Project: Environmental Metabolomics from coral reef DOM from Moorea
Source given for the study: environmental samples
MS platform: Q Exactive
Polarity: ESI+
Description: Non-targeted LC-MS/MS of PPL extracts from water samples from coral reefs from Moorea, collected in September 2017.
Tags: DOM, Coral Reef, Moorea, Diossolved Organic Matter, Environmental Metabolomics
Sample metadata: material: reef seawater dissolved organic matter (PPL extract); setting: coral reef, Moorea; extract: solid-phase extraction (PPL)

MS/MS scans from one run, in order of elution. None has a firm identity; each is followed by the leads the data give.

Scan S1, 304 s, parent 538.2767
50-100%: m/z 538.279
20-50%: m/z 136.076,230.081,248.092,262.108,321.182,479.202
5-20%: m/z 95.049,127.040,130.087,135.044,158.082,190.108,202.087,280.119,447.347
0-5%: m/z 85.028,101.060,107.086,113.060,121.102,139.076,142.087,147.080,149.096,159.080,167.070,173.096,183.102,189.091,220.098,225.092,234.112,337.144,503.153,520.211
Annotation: Mass differences fit C3H9N to 479.202. Fragments with one fitting formula: 158.082 C7H12NO3+, 149.096 C10H13O+, 142.087 C7H12NO2+, 136.076 C8H10NO+, 130.087 C6H12NO2+, 127.040 C6H7O3+, 121.102 C9H13+, 113.060 C6H9O2+, 107.086 C8H11+, 101.060 C5H9O2+, 95.049 C6H7O+, 85.028 C4H5O2+. Commonly read as 136.076 (tyrosine immonium), though other structures fit. Tentative formulas, best first: C26H40N3O9+ (89% of fragment height). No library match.

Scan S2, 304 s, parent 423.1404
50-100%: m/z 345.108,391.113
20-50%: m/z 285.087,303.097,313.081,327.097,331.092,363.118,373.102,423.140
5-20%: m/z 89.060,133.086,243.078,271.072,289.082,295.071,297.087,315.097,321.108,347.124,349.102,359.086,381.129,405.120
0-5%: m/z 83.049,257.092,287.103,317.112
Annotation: C19H23N2O9+; most likely C19H22N2O9 as [M+H]+. No structure assigned. (p = 0.75).
Assigned peaks: 89.060: C4H9O2+; 133.086: C6H13O3+; 243.078: C13H11N2O3+; 271.072: C14H11N2O4+; 285.087: C15H13N2O4+; 289.082: C14H13N2O5+; 295.071: C16H11N2O4+; 297.087: C16H13N2O4+; 303.097: C15H15N2O5+; 313.081: C16H13N2O5+; 315.097: C16H15N2O5+; 321.108: C15H17N2O6+; 327.097: C17H15N2O5+; 331.092: C16H15N2O6+; 345.108: C17H17N2O6+; 347.124: C17H19N2O6+; 363.118: C17H19N2O7+; 373.102: C18H17N2O7+; 381.129: C17H21N2O8+; 391.113: C18H19N2O8+; 423.140: C19H23N2O9+ precursor

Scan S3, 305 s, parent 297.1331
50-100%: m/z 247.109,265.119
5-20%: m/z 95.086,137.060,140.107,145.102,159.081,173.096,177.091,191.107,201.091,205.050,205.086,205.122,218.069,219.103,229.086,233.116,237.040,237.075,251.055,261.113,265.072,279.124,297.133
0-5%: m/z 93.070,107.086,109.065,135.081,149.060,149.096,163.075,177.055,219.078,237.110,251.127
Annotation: Reads as calcium adduct ion (CaC9H25N2O6+). (p = 0.53)

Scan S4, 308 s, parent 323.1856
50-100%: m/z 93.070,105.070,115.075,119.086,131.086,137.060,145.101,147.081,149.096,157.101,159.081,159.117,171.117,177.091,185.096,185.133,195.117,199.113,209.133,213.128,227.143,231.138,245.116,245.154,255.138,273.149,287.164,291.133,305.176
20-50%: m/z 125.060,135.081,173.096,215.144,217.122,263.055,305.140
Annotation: C18H27O5+; most likely C18H26O5 as [M+H]+. No structure assigned. (p = 0.86).
Assigned peaks: 93.070: C7H9+; 105.070: C8H9+; 115.075: C6H11O2+; 119.086: C9H11+; 125.060: C7H9O2+; 135.081: C9H11O+; 137.060: C8H9O2+; 147.081: C10H11O+; 149.096: C10H13O+; 157.101: C12H13+; 159.081: C11H11O+; 159.117: C12H15+; 171.117: C13H15+; 173.096: C12H13O+; 177.091: C11H13O2+; 185.133: C14H17+; 195.117: C15H15+; 209.133: C16H17+; 213.128: C15H17O+; 215.144: C15H19O+; 217.122: C14H17O2+; 227.143: C16H19O+; 231.138: C15H19O2+; 245.154: C16H21O2+; 255.138: C17H19O2+; 273.149: C17H21O3+; 287.164: C18H23O3+; 305.176: C18H25O4+

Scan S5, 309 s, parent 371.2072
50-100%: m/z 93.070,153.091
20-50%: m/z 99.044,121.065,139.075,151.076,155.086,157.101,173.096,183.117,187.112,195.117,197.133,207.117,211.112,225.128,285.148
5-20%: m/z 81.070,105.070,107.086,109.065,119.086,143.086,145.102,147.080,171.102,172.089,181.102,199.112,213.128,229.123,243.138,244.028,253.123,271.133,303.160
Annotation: Tentative composition C19H31O7+. (p = 0.56).
Assigned peaks: 81.070: C6H9+; 93.070: C7H9+; 99.044: C5H7O2+; 105.070: C8H9+; 107.086: C8H11+; 109.065: C7H9O+; 119.086: C9H11+; 121.065: C8H9O+; 139.075: C8H11O2+; 143.086: C11H11+; 147.080: C10H11O+; 151.076: C9H11O2+; 153.091: C9H13O2+; 155.086: C12H11+; 157.101: C12H13+; 171.102: C9H15O3+; 172.089: C12H12O+•; 173.096: C12H13O+; 181.102: C14H13+; 183.117: C14H15+; 187.112: C13H15O+; 195.117: C15H15+; 197.133: C15H17+; 199.112: C14H15O+; 207.117: C16H15+; 225.128: C16H17O+; 243.138: C16H19O2+; 253.123: C17H17O2+; 271.133: C17H19O3+; 285.148: C18H21O3+; 303.160: C18H23O4+

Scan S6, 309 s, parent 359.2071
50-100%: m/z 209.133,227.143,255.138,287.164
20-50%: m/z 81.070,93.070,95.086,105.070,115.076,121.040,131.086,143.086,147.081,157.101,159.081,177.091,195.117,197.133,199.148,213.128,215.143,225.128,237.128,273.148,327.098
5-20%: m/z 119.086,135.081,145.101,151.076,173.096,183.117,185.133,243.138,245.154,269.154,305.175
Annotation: Tentative composition C18H31O7+. (p = 0.56).
Assigned peaks: 81.070: C6H9+; 93.070: C7H9+; 95.086: C7H11+; 105.070: C8H9+; 115.076: C6H11O2+; 119.086: C9H11+; 135.081: C9H11O+; 143.086: C11H11+; 147.081: C10H11O+; 151.076: C9H11O2+; 157.101: C12H13+; 159.081: C11H11O+; 173.096: C12H13O+; 177.091: C11H13O2+; 183.117: C14H15+; 185.133: C14H17+; 195.117: C15H15+; 197.133: C15H17+; 199.148: C15H19+; 209.133: C16H17+; 213.128: C15H17O+; 215.143: C15H19O+; 225.128: C16H17O+; 227.143: C16H19O+; 243.138: C16H19O2+; 245.154: C16H21O2+; 255.138: C17H19O2+; 269.154: C18H21O2+; 273.148: C17H21O3+; 287.164: C18H23O3+; 305.175: C18H25O4+

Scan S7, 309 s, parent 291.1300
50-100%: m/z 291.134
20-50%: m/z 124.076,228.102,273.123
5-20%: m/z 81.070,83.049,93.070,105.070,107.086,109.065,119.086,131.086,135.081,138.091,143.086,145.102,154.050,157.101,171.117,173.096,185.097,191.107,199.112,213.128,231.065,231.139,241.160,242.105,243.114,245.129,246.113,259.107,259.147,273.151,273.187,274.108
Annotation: Fragments with one fitting formula: 154.050 C7H8NO3+, 138.091 C8H12NO+, 135.081 C9H11O+, 124.076 C7H10NO+, 119.086 C9H11+, 109.065 C7H9O+, 107.086 C8H11+, 105.070 C8H9+, 93.070 C7H9+, 83.049 C5H7O+, 81.070 C6H9+. Formula: undetermined. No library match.

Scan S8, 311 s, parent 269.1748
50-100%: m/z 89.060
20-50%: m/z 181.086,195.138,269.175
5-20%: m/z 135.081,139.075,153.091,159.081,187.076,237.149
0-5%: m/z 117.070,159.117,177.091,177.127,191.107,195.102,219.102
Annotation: C15H25O4+; most likely C15H24O4 as [M+H]+. No structure assigned. (p = 0.89).
Assigned peaks: 135.081: C9H11O+; 139.075: C8H11O2+; 153.091: C9H13O2+; 159.117: C12H15+; 177.127: C12H17O+; 181.086: C10H13O3+; 195.138: C12H19O2+; 237.149: C14H21O3+; 269.175: C15H25O4+ precursor

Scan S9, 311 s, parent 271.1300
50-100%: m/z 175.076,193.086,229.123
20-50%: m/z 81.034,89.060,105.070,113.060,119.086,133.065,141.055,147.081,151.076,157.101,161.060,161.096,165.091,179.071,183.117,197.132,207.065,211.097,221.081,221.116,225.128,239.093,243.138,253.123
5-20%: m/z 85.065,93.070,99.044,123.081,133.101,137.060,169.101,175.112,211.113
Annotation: Fragments with one fitting formula: 165.091 C10H13O2+, 157.101 C12H13+, 141.055 C7H9O3+, 137.060 C8H9O2+, 133.101 C10H13+, 123.081 C8H11O+, 119.086 C9H11+, 113.060 C6H9O2+, 105.070 C8H9+, 99.044 C5H7O2+, 93.070 C7H9+, 89.060 C4H9O2+, 85.065 C5H9O+, 81.034 C5H5O+. Commonly read as 89.060 (polyethylene glycol unit), though other structures fit. Formula: undetermined. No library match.

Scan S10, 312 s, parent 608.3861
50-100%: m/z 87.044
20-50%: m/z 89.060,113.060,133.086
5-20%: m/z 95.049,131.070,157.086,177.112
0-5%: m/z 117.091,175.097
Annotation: Likely HO-PEG13-OH, OCCOCCOCCOCCOCCOCCOCCOCCOCCOCCOCCOCCOCCO (C26H54O14, [M+NH4]+). Likely class: Organooxygen compounds. (p = 0.79).
Assigned peaks: 87.044: C4H7O2+; 89.060: C4H9O2+; 95.049: C6H7O+; 113.060: C6H9O2+; 117.091: C6H13O2+; 131.070: C6H11O3+; 133.086: C6H13O3+; 157.086: C8H13O3+; 175.097: C8H15O4+; 177.112: C8H17O4+
Candidates for C26H54O14 [M+NH4]+, with the chance of each: HO-PEG13-OH, OCCOCCOCCOCCOCCOCCOCCOCCOCCOCCOCCOCCOCCO: 79%; none of these: 21%

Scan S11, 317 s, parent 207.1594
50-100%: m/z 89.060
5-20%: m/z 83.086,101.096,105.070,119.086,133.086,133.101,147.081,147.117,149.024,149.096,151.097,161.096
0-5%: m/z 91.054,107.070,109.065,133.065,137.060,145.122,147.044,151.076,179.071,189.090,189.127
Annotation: Tentatively Triethylene glycol monobutyl ether, CCCCOCCOCCOCCO or a related isomer (C10H22O4, [M+H]+). Likely class: Organooxygen compounds. (p = 0.62).
Assigned peaks: 83.086: C6H11+; 89.060: C4H9O2+; 101.096: C6H13O+; 105.070: C8H9+; 119.086: C9H11+; 133.086: C6H13O3+; 151.097: C6H15O4+

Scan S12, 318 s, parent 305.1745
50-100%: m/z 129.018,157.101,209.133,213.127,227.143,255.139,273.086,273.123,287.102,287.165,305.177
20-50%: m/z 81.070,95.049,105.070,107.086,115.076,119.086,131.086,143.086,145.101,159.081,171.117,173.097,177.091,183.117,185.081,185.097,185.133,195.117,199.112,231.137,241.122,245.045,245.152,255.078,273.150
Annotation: Tentative composition C18H25O4+. (p = 0.81).
Assigned peaks: 81.070: C6H9+; 95.049: C6H7O+; 105.070: C8H9+; 107.086: C8H11+; 115.076: C6H11O2+; 119.086: C9H11+; 129.018: C5H5O4+; 143.086: C11H11+; 157.101: C12H13+; 159.081: C11H11O+; 171.117: C13H15+; 173.097: C12H13O+; 177.091: C11H13O2+; 183.117: C14H15+; 185.081: C9H13O4+; 185.097: C13H13O+; 185.133: C14H17+; 195.117: C15H15+; 199.112: C14H15O+; 209.133: C16H17+; 213.127: C15H17O+; 227.143: C16H19O+; 241.122: C16H17O2+; 255.139: C17H19O2+; 287.165: C18H23O3+; 305.177: C18H25O4+ precursor

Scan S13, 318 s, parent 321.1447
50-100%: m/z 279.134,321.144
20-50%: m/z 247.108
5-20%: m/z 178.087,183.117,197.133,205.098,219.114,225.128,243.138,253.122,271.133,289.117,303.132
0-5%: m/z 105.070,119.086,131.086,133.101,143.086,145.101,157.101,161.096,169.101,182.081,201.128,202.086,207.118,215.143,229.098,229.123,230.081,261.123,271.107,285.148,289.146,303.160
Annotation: Tentative composition C16H21N2O5+. (p = 0.73).
Assigned peaks: 105.070: C8H9+; 119.086: C9H11+; 133.101: C10H13+; 143.086: C11H11+; 157.101: C12H13+; 161.096: C11H13O+; 169.101: C13H13+; 178.087: C10H12NO2+; 182.081: C9H12NO3+; 183.117: C14H15+; 197.133: C15H17+; 201.128: C14H17O+; 202.086: C12H12NO2+; 205.098: C11H13N2O2+; 215.143: C15H19O+; 219.114: C12H15N2O2+; 229.098: C13H13N2O2+; 229.123: C15H17O2+; 230.081: C13H12NO3+; 247.108: C13H15N2O3+; 261.123: C14H17N2O3+; 279.134: C14H19N2O4+; 321.144: C16H21N2O5+ precursor

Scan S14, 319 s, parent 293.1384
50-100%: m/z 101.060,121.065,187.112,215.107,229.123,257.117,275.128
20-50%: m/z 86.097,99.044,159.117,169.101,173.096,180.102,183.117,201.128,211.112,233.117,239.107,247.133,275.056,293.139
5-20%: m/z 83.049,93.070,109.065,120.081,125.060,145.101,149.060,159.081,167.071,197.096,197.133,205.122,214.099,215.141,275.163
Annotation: Mass differences fit H2O to 275.128, 2 H2O to 257.117, C2H4O2 to 233.117, CH2O2 + H2O to 229.123. Fragments with one fitting formula: 169.101 C13H13+, 167.071 C9H11O3+, 159.117 C12H15+, 125.060 C7H9O2+, 121.065 C8H9O+, 120.081 C8H10N+, 109.065 C7H9O+, 101.060 C5H9O2+, 99.044 C5H7O2+, 93.070 C7H9+, 86.097 C5H12N+, 83.049 C5H7O+. Commonly read as 120.081 (phenylalanine immonium), 86.097 (leucine or isoleucine immonium), though other structures fit. Formula: undetermined. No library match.

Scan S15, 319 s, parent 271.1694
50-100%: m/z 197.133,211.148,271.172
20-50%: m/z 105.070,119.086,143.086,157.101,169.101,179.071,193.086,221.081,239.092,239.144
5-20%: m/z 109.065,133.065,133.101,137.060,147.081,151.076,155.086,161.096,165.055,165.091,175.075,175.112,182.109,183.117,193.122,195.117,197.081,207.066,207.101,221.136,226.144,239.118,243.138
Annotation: Mass differences fit C2H4 to 243.138, CH4O to 239.144, C2H4O2 to 211.148, C6H6 to 193.122. Tentative formulas, best first: C18H23O2+ (76% of fragment height). If C18H23O2+: fragments: 243.138 C16H19O2+, 239.144 C17H19O+, 211.148 C16H19+, 197.133 C15H17+, 195.117 C15H15+, 193.122 C12H17O2+, 183.117 C14H15+, 175.112 C12H15O+, 175.075 C11H11O2+, 169.101 C13H13+, 165.091 C10H13O2+, 161.096 C11H13O+, 157.101 C12H13+, 155.086 C12H11+, 151.076 C9H11O2+, 147.081 C10H11O+, 143.086 C11H11+, 137.060 C8H9O2+, 133.101 C10H13+, 133.065 C9H9O+, 119.086 C9H11+, 109.065 C7H9O+, 105.070 C8H9+. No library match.
